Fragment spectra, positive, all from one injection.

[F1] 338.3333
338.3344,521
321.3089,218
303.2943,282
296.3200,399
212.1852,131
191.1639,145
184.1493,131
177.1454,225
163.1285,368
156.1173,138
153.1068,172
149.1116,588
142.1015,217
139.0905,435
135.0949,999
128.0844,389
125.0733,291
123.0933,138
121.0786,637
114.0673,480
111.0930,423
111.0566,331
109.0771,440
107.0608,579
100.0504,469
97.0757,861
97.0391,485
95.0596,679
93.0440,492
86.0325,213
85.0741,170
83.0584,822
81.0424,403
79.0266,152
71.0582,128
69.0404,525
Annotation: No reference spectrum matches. Formula: undetermined. Low-mass fragments fit 107.0608 C6H7N2+, 97.0757 C5H9N2+, 97.0391 C4H5N2O+. tR 410 s.

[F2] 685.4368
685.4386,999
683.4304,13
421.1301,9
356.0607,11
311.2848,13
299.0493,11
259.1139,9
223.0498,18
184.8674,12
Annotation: Composition C42H63NaO4P+; not identified further. This ion alone may not settle the call. tR 412 s.

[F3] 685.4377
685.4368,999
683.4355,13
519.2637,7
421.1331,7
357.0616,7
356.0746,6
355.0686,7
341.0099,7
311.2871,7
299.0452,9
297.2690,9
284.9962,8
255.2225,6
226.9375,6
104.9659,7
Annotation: Composition C42H63NaO4P+; not identified further. This ion alone may not settle the call. tR 417 s.

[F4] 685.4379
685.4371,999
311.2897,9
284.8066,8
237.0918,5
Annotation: Ion formula probably C42H63NaO4P+. This ion alone may not settle the call. tR 418 s.

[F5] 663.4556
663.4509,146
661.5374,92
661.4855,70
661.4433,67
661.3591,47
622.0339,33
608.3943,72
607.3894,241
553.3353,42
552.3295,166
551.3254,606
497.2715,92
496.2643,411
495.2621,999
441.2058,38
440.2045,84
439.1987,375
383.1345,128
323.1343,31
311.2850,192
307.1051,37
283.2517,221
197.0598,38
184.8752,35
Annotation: Composition C42H64O4P+; not identified further. A better scan would help confirm this. tR 419 s.

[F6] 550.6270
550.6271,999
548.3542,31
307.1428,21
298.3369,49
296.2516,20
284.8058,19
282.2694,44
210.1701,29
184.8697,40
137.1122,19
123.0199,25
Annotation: Likely inorganic or metal-containing ion. A better scan would help confirm this. tR 421 s.

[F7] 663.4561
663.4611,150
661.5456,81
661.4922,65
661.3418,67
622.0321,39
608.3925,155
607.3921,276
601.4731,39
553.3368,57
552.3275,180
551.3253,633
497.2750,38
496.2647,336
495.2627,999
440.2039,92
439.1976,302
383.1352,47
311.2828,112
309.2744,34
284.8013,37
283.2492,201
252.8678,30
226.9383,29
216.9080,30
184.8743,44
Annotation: Composition C42H64O4P+; not identified further. A better scan would help confirm this. tR 422 s.

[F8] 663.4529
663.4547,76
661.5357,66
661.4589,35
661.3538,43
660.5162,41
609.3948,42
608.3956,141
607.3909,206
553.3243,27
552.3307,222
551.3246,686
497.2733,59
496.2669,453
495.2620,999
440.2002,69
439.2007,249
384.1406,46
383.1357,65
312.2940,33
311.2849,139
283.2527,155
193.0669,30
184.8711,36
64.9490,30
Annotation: Composition C42H64O4P+; not identified further. A better scan would help confirm this. tR 424 s.

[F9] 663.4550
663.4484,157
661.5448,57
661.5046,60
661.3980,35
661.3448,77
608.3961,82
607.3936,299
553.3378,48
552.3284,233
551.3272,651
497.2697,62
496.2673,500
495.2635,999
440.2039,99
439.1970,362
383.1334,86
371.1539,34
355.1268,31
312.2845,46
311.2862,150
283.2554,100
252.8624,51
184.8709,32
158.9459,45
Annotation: Likely Tris(2,4-di-tert-butylphenyl)phosphate, CC(C)(C)c1ccc(OP(=O)(Oc2ccc(C(C)(C)C)cc2C(C)(C)C)Oc2ccc(C(C)(C)C)cc2C(C)(C)C)c(C(C)(C)C)c1 (C42H63O4P, [M+H]+). tR 425 s.

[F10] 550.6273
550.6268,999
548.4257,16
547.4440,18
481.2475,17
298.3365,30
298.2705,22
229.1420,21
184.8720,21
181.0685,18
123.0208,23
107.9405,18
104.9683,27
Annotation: Likely inorganic or metal-containing ion. A better scan would help confirm this. tR 430 s.

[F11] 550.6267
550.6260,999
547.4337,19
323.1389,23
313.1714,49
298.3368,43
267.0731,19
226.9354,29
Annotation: Likely inorganic or metal-containing ion. A better scan would help confirm this. tR 440 s.

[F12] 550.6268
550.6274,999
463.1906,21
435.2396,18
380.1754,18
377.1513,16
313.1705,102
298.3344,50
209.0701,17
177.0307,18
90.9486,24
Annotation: Likely inorganic or metal-containing ion. A better scan would help confirm this. tR 442 s.

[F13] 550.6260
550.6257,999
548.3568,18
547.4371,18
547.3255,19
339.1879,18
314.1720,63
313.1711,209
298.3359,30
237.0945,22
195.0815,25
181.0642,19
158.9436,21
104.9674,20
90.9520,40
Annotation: Likely inorganic or metal-containing ion. A better scan would help confirm this. tR 443 s.

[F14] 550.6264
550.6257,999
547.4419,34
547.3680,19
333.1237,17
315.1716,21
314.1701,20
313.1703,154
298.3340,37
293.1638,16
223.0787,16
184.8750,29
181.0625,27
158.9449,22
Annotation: Likely inorganic or metal-containing ion. A better scan would help confirm this. tR 446 s.

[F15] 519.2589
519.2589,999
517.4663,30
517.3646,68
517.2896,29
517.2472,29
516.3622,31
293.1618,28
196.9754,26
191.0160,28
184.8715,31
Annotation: Ion formula probably C27H34F3N4O3+. A better scan would help confirm this. tR 457 s.

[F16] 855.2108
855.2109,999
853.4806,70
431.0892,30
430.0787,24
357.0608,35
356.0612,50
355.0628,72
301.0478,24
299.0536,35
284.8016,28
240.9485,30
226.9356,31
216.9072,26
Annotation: Ion formula probably C42H40NaO18+. A better scan would help confirm this. tR 459 s.

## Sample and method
Study organism: Skin microbe isolates
Mass spectrometer: impact HD
Sample metadata: extract: SPE HLB, 100% MeOH elution; material: culture extract of skin isolate; medium: TSB; setting: human skin isolate
Project: Human Skin Microbiome Isolates
Keywords: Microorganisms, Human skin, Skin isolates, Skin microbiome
